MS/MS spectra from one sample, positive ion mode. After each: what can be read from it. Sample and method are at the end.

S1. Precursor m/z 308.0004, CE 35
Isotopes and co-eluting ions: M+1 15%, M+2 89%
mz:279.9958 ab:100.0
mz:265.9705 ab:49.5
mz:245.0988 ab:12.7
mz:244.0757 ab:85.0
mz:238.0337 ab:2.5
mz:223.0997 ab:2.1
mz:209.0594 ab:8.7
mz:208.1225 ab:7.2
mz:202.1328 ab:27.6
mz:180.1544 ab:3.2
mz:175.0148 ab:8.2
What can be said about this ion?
Likely inorganic or metal-containing ion. This scan alone may not settle the call. Confidence 0.78. It comes off at 3.5 min.

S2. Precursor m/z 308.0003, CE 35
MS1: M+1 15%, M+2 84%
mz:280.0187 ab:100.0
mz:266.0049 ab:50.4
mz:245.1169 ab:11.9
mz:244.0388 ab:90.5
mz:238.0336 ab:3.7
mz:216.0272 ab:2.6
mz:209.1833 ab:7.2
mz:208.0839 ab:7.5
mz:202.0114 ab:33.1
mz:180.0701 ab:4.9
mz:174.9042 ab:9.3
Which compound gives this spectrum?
Likely inorganic or metal-containing ion. This scan alone may not settle the call. Confidence 0.78. It comes off at 3.6 min.

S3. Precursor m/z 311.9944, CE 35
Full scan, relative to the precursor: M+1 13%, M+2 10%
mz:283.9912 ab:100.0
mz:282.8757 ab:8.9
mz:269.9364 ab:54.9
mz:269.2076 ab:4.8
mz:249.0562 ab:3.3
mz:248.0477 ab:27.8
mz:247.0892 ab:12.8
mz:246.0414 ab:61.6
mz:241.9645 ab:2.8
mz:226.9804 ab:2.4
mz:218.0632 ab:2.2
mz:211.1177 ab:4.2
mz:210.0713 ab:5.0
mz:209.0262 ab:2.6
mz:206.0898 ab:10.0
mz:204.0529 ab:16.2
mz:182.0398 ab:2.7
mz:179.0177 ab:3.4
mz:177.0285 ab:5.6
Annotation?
Likely inorganic or metal-containing ion. This scan alone may not settle the call. Confidence 0.78. It comes off at 3.7 min.

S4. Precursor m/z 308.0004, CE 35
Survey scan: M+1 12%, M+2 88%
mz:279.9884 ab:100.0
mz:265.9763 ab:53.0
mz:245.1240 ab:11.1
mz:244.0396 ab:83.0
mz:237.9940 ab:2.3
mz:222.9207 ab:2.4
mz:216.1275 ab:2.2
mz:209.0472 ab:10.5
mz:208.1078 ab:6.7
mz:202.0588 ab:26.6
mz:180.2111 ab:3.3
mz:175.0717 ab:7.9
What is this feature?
Likely inorganic or metal-containing ion. This scan alone may not settle the call. Confidence 0.78. It comes off at 3.3 min.

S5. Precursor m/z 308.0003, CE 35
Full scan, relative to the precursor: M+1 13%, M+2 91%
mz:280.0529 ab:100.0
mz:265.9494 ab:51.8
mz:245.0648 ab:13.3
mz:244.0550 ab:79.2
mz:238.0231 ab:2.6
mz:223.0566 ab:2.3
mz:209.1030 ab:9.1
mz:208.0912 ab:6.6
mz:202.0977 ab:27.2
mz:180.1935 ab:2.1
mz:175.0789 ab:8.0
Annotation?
Likely inorganic or metal-containing ion. This scan alone may not settle the call. Confidence 0.78. It comes off at 3.5 min.

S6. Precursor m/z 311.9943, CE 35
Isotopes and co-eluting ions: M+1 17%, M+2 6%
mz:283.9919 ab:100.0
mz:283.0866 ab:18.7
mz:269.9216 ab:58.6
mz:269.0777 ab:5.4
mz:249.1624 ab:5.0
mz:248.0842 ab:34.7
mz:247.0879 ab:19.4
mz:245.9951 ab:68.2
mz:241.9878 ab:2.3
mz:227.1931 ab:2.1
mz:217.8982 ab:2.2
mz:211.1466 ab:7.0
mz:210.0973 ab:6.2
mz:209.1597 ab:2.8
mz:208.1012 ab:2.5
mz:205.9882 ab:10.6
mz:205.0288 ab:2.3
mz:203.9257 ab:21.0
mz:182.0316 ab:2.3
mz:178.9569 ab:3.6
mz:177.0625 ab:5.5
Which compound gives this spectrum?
Likely inorganic or metal-containing ion. This scan alone may not settle the call. Confidence 0.78. It comes off at 3.6 min.

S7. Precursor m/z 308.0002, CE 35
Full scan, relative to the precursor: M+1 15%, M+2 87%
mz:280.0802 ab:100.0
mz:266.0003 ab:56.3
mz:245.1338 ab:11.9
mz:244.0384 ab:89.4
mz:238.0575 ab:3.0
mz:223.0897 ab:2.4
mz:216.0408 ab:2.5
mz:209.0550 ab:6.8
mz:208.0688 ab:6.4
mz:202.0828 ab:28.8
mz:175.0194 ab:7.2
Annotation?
Likely inorganic or metal-containing ion. This scan alone may not settle the call. Confidence 0.78. It comes off at 3.7 min.

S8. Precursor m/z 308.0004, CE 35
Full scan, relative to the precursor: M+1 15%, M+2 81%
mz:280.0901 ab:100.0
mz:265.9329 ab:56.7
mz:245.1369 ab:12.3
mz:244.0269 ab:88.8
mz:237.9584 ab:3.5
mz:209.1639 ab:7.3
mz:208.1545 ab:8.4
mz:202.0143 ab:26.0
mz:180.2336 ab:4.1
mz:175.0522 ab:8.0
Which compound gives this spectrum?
Likely inorganic or metal-containing ion. This scan alone may not settle the call. Confidence 0.78. It comes off at 3.3 min.

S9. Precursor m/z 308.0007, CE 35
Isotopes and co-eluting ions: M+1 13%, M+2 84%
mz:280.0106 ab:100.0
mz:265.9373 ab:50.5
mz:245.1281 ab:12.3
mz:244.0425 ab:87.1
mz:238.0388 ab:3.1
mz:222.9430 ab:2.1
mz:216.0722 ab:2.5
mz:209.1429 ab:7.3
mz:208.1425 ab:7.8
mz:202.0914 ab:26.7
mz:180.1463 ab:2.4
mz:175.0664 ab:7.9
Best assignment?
Likely inorganic or metal-containing ion. This scan alone may not settle the call. Confidence 0.78. It comes off at 3.7 min.

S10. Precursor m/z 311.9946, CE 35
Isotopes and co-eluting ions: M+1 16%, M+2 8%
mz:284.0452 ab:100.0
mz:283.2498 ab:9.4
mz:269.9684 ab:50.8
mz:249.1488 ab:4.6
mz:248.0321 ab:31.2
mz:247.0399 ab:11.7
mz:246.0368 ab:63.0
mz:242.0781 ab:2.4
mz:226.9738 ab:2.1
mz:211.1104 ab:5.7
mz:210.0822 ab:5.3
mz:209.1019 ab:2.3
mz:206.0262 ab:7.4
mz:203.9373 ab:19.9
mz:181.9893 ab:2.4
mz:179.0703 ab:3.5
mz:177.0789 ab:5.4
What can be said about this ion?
Likely inorganic or metal-containing ion. This scan alone may not settle the call. Confidence 0.78. It comes off at 3.6 min.

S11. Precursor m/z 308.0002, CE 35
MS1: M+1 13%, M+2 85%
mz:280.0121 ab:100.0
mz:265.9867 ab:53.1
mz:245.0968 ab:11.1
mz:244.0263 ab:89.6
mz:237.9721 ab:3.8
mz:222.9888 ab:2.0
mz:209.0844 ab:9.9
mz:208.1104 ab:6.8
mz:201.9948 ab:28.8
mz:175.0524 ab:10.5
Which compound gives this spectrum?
Likely inorganic or metal-containing ion. This scan alone may not settle the call. Confidence 0.78. It comes off at 3.7 min.

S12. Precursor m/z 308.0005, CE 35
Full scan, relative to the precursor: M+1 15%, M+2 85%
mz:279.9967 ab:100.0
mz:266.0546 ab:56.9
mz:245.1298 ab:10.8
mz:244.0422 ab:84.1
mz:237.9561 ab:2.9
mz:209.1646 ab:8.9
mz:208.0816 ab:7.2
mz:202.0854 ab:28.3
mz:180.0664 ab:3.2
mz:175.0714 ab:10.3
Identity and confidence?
Likely inorganic or metal-containing ion. This scan alone may not settle the call. Confidence 0.78. It comes off at 3.4 min.

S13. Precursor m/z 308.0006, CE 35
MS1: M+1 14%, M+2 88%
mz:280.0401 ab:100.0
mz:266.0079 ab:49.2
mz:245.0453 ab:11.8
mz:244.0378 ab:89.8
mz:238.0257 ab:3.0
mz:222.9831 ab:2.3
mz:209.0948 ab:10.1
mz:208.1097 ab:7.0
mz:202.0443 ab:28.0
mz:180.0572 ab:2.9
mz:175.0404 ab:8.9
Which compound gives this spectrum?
Likely inorganic or metal-containing ion. This scan alone may not settle the call. Confidence 0.78. It comes off at 3.7 min.

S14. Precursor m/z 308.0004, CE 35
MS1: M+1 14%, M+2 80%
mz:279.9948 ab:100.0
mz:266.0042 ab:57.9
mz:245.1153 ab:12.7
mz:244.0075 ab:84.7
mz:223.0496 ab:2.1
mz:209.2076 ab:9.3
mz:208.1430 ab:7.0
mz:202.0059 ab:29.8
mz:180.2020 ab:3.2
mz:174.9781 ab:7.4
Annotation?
Likely inorganic or metal-containing ion. This scan alone may not settle the call. Confidence 0.78. It comes off at 3.2 min.

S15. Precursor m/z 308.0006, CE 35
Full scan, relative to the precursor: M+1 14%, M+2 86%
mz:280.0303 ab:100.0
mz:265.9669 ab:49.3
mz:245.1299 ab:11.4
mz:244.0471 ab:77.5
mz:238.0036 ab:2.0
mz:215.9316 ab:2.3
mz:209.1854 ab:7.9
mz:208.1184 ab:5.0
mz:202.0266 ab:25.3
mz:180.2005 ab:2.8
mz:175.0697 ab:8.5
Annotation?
Likely inorganic or metal-containing ion. This scan alone may not settle the call. Confidence 0.78. It comes off at 3.3 min.

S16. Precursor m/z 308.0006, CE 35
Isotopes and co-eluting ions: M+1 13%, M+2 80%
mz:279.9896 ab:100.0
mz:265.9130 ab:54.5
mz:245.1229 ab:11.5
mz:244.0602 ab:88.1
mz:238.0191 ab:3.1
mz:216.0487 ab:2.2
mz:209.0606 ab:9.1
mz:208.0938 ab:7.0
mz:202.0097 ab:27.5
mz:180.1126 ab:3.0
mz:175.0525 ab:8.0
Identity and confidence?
Likely inorganic or metal-containing ion. This scan alone may not settle the call. Confidence 0.78. It comes off at 3.6 min.

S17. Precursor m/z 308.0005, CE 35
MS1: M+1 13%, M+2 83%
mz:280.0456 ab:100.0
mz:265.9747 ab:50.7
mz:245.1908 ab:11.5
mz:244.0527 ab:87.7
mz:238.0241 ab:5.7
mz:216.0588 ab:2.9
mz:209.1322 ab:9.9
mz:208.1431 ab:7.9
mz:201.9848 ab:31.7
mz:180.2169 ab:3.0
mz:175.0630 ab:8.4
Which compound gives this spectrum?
Likely inorganic or metal-containing ion. This scan alone may not settle the call. Confidence 0.78. It comes off at 3.3 min.

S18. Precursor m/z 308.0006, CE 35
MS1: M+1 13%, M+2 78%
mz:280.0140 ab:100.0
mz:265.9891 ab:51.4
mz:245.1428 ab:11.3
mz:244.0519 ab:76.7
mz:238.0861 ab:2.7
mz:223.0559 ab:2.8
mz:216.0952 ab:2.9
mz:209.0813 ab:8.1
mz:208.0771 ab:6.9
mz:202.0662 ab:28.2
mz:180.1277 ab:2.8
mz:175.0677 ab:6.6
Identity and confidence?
Likely inorganic or metal-containing ion. This scan alone may not settle the call. Confidence 0.78. It comes off at 3.5 min.

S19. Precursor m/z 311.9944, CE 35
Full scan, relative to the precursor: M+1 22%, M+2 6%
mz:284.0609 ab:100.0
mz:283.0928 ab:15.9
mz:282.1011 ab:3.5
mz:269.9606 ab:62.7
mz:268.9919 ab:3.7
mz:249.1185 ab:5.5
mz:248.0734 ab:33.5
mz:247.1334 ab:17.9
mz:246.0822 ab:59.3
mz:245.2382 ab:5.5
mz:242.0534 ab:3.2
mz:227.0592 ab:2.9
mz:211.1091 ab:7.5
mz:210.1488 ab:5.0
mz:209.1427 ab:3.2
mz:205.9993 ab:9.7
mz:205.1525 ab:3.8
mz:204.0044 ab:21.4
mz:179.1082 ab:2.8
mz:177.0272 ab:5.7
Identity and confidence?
Likely inorganic or metal-containing ion. This scan alone may not settle the call. Confidence 0.78. It comes off at 3.4 min.

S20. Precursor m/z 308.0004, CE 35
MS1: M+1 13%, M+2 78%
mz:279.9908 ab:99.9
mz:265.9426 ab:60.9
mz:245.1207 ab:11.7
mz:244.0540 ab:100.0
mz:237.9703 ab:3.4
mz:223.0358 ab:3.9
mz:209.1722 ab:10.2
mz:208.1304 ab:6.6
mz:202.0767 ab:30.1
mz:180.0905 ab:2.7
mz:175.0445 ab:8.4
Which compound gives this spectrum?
Likely inorganic or metal-containing ion. This scan alone may not settle the call. Confidence 0.78. It comes off at 3.4 min.

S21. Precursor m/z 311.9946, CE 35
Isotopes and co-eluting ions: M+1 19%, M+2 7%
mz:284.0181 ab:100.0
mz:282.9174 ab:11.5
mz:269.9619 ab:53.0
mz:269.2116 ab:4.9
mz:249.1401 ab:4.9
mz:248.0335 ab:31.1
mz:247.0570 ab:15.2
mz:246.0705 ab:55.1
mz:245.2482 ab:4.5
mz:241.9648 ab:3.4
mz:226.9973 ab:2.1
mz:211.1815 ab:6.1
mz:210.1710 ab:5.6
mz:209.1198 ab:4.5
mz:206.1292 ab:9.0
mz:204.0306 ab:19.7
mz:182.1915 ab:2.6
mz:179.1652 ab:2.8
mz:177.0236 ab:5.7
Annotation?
Likely inorganic or metal-containing ion. This scan alone may not settle the call. Confidence 0.78. It comes off at 3.5 min.

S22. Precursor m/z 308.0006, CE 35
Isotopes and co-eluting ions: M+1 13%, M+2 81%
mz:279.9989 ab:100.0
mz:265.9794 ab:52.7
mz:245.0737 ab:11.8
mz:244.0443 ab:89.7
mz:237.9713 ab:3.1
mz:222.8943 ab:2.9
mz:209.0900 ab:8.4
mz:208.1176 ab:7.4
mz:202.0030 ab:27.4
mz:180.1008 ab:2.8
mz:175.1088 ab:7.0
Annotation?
Likely metal adduct ion. Confidence 0.55. It comes off at 3.4 min.

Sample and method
Study organism: Brassica oleracea var. capitata
MS platform: LTQ-FT (Thermo Fisher Scientific)
This injection: organism: Brassica oleracea var. capitata; tissue: leaf; cultivar: Kanroku
Dataset: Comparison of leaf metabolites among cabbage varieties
